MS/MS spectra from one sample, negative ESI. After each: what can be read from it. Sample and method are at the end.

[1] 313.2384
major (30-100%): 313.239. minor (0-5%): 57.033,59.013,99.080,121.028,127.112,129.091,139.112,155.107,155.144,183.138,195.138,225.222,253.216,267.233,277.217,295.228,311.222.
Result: Ion formula C18H33O4-; adduct and structure open. Collision energy 27.5.

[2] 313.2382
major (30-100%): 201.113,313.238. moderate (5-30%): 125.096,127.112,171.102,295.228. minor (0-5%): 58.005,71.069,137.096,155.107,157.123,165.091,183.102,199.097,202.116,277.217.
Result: Ion formula probably C18H33O4-. The call may need more than this one scan. Collision energy 27.5.

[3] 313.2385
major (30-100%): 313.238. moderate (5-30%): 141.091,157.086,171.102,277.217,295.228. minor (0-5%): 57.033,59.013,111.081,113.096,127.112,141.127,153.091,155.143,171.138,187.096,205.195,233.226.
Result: Ion formula C18H33O4-; adduct and structure open. Collision energy 27.5.

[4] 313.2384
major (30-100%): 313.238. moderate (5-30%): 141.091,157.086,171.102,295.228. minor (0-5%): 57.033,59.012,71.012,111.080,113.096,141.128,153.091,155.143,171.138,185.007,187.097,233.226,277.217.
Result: Ion formula C18H33O4-; adduct and structure open. Collision energy 27.5.

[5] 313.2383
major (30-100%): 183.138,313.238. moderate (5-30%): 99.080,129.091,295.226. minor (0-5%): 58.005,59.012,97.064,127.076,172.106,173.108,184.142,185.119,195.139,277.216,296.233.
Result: Ion formula probably C18H33O4-. The call may need more than this one scan. Collision energy 27.5.

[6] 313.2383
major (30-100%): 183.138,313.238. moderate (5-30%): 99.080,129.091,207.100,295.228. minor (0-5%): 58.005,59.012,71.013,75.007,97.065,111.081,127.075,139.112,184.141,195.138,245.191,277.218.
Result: Ion formula probably C18H33O4-. The call may need more than this one scan. Collision energy 27.5.

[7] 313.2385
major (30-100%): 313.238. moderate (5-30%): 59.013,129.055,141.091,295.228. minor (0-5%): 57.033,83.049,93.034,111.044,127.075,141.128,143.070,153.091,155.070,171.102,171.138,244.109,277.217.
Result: Ion formula C18H33O4-; adduct and structure open. Collision energy 27.5.

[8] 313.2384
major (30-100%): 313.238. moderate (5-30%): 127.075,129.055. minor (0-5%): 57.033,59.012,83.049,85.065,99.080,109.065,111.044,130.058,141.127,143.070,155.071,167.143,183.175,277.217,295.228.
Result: Ion formula C18H33O4-; adduct and structure open. Collision energy 27.5.

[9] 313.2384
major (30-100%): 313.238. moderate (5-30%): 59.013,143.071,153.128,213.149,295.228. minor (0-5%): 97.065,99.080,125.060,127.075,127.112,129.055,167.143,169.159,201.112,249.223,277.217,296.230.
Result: Ion formula C18H33O4-; adduct and structure open. Collision energy 27.5.

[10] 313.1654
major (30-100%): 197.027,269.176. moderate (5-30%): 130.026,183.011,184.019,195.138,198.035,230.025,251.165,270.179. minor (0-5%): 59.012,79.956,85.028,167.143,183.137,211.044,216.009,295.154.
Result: Likely formula C16H26O6 ([M-H]-, ion C16H25O6-). Collision energy 27.5.

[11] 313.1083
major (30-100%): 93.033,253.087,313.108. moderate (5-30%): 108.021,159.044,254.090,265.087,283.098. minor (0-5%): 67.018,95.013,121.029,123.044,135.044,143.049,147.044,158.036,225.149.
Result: Neutral losses: CH2O to 283.098. Low-mass fragments fit 108.021 C4H2N3O-. Collision energy 27.5.

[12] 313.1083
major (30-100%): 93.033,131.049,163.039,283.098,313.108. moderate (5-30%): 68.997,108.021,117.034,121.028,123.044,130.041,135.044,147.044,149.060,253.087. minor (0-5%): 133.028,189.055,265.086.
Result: Ion formula C18H17O5-; adduct and structure open. Collision energy 27.5.

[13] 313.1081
major (30-100%): 135.044,265.087 [C17H13O3- (CH4O2 lost)]. moderate (5-30%): 107.049,131.049,237.092 [C16H13O2- (C2H4O3 lost)],266.090,313.107 [precursor]. minor (0-5%): 93.033,121.029,130.041,134.036,222.068,235.076 [C16H11O2- (C2H6O3 lost)],236.083,253.087,263.072,264.078,295.098 [C18H15O4- (H2O lost)].
Result: Likely formula C18H18O5 ([M-H]-, ion C18H17O5-). Confidence 0.88. Collision energy 27.5.

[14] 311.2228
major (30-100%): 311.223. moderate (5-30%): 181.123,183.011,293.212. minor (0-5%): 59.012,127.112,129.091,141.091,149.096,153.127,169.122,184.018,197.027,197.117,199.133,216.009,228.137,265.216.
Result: Ion formula C18H31O4-; adduct and structure open. Collision energy 27.5.

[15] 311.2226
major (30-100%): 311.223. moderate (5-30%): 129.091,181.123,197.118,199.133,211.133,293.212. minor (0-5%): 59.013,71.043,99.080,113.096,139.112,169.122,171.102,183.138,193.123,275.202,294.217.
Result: Ion formula probably C18H31O4-. The call may need more than this one scan. Collision energy 27.5.

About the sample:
Study organism: Cucurbita moschata
Instrument: Q Exactive
Title: Reference metabolome of Cucurbita moschata, several tissues, redundant spectra removed
